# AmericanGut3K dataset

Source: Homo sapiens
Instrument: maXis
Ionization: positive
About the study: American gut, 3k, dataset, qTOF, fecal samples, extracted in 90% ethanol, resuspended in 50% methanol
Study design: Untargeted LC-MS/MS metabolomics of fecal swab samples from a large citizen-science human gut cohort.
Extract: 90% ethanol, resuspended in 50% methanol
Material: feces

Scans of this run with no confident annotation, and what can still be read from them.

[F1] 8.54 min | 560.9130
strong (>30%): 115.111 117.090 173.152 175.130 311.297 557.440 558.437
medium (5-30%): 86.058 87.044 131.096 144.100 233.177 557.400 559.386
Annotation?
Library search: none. No confident formula. Fragments with one fitting formula: 87.044 C4H7O2+.

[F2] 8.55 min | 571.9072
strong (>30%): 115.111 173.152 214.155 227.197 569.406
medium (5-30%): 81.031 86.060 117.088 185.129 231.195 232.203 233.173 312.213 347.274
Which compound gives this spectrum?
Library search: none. No confident formula. Fragments with one fitting formula: 115.111 C7H15O+, 86.060 C4H8NO+.

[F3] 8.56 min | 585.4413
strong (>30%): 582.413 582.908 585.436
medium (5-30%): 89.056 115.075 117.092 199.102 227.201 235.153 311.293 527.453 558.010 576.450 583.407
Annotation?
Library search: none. No confident formula. Fragments with one fitting formula: 115.075 C6H11O2+.

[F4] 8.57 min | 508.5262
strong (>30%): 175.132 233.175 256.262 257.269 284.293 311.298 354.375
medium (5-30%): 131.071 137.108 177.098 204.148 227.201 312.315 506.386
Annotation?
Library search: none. No confident formula.

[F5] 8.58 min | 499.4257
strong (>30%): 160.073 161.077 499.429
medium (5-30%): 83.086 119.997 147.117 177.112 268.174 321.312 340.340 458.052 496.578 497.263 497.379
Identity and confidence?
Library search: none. No confident formula. Fragments with one fitting formula: 83.086 C6H11+.

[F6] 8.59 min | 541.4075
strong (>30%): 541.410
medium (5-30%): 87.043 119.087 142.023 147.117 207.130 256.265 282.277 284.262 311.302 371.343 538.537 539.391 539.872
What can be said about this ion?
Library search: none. No confident formula. Fragments with one fitting formula: 87.043 C4H7O2+.

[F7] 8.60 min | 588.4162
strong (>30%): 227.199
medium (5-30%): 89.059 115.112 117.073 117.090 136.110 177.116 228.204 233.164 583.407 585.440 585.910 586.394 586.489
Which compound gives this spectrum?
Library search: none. No confident formula. Fragments with one fitting formula: 115.112 C7H15O+, 89.059 C4H9O2+.

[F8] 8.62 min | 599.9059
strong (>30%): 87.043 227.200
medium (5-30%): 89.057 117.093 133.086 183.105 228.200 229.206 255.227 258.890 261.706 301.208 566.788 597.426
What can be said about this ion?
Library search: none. No confident formula. Fragments with one fitting formula: 87.043 C4H7O2+.
